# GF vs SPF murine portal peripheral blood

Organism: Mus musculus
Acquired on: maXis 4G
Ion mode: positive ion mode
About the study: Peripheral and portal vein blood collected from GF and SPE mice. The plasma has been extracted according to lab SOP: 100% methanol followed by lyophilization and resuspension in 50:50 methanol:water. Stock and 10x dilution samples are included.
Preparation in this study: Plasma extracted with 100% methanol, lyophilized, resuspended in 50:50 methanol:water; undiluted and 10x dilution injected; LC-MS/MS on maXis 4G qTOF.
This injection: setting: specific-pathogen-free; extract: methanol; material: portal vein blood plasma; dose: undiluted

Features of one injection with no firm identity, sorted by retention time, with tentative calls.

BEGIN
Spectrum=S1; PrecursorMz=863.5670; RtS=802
81.070 <8> C6H9+
83.086 <4> C6H11+
93.071 <6> C7H9+
95.086 <9> C7H11+
109.101 <5>
125.001 <5> C2H6O4P+
133.104 <11>
155.011 <4> C3H8O5P+
184.076 <27>
263.241 <4>
313.272 <4>
342.325 <4>
599.499 <29>
600.456 <5>
600.497 <16>
601.510 <12> C35H69O7+
602.511 <5>
603.533 <100>
604.540 <43>
605.540 <13>
606.554 <4>
637.496 <5>
END
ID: C45H84O13P+; most likely C45H83O13P as [M+H]+. No structure assigned. Class: Glycerophospholipids. Estimated probability 0.79.

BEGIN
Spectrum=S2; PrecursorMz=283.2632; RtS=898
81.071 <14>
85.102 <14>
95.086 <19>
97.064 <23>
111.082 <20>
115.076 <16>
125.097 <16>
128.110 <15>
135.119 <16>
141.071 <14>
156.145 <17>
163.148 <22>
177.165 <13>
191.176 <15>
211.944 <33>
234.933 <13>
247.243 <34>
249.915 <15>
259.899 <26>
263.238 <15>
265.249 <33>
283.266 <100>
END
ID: The ion is C18H35O2+.

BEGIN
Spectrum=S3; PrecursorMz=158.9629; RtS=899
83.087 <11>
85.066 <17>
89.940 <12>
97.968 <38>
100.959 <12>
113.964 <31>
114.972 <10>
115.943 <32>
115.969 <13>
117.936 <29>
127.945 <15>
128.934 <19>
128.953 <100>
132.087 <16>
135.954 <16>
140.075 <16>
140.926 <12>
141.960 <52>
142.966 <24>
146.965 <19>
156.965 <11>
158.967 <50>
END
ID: Likely inorganic or metal-containing ion. This scan alone may not settle the call. Estimated probability 0.74.
